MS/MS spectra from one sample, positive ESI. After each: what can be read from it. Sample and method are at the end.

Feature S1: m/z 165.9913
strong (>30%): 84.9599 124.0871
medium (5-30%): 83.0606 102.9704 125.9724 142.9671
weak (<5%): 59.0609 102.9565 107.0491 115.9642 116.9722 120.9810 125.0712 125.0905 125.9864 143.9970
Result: Reads as inorganic or metal-containing ion. Eluted at 493 s.

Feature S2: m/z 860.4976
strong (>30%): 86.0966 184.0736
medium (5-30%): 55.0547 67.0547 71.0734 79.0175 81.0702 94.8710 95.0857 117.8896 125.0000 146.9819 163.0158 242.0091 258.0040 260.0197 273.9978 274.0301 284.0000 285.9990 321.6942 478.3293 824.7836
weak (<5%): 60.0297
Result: Low-mass fragments fit 95.0857 C7H11+, 86.0966 C5H12N+, 81.0702 C6H9+, 79.0175 C5H3O+, 67.0547 C5H7+, 55.0547 C4H7+. Eluted at 493 s.

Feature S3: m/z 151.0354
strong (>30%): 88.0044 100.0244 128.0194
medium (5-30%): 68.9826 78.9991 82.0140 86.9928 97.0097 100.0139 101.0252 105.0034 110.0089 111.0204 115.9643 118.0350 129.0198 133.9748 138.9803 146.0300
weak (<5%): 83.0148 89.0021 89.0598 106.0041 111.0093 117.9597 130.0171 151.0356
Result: Reads as magnesium adduct ion (MgC5H7N2O2+). A better scan would help confirm this. Eluted at 493 s.

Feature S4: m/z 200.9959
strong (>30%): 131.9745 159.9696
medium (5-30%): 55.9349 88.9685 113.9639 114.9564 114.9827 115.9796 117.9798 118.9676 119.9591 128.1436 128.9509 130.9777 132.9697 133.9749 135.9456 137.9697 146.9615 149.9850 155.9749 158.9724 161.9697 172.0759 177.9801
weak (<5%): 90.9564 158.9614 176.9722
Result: Reads as inorganic or metal-containing ion. Eluted at 495 s.

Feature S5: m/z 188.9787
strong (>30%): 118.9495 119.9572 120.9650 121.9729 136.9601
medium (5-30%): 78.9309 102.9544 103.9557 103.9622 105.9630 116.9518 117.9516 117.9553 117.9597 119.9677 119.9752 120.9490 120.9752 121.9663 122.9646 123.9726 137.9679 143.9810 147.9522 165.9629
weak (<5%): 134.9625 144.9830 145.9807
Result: Reads as inorganic or metal-containing ion. Eluted at 495 s.

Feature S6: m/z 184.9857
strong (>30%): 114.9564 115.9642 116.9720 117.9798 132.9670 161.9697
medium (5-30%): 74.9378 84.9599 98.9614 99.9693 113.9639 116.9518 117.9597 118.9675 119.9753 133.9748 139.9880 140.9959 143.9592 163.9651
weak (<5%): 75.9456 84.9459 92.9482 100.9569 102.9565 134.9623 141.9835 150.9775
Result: Reads as inorganic or metal-containing ion. Eluted at 496 s.

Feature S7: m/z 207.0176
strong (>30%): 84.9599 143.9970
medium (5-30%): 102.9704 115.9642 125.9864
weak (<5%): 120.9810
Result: Reads as inorganic or metal-containing ion. Eluted at 496 s.

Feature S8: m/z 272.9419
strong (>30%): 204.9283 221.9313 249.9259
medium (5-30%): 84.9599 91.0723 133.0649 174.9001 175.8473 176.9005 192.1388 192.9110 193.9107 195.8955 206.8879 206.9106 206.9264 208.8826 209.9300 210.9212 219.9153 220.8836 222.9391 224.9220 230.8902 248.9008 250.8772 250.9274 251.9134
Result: Reads as inorganic or metal-containing ion. Eluted at 504 s.

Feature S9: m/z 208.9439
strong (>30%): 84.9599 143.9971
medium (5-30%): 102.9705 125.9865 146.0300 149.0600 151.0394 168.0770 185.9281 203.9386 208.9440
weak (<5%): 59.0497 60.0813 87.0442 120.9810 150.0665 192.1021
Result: Reads as inorganic or metal-containing ion. Eluted at 507 s.

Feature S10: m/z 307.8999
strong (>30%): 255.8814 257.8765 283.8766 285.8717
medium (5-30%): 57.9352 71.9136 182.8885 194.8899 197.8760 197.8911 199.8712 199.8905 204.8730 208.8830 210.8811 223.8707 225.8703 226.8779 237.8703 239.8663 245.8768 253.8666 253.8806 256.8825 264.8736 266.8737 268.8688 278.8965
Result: Reads as inorganic or metal-containing ion. Eluted at 515 s.

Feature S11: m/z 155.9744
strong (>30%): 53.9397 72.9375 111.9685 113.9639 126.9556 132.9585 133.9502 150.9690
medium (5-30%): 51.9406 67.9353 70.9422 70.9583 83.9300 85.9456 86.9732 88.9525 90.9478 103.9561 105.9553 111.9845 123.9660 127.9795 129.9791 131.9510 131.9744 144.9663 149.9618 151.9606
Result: Reads as inorganic or metal-containing ion. Eluted at 527 s.

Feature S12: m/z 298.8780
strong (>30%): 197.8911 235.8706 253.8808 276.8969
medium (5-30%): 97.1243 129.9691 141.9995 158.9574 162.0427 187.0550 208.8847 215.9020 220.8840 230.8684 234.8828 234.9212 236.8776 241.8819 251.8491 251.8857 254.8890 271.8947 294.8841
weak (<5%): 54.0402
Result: Reads as inorganic or metal-containing ion. Eluted at 529 s.

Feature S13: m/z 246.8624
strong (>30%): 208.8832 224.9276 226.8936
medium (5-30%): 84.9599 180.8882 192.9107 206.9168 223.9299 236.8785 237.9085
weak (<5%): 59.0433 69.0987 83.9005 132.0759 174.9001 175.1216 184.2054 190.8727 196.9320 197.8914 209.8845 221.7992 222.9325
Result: Reads as inorganic or metal-containing ion. Eluted at 532 s.

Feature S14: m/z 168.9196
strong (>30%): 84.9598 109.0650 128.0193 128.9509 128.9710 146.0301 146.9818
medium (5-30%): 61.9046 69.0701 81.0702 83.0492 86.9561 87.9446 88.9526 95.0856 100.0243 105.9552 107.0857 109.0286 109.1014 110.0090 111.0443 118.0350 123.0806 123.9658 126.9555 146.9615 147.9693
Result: Precursor loses HPO3 to 88.9526. Eluted at 536 s.

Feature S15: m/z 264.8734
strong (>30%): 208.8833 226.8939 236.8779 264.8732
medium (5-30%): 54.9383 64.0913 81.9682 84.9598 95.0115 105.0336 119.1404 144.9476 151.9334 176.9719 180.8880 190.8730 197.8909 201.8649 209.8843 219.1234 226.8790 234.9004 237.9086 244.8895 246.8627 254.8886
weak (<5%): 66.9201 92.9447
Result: Reads as inorganic or metal-containing ion. Eluted at 545 s.

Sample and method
Mass spectrometer: Q Exactive
Method: C18 positive mode DDA Q Exactive
Run type: blank
Data set: Maternal Infant Mouse Antibiotics
MassIVE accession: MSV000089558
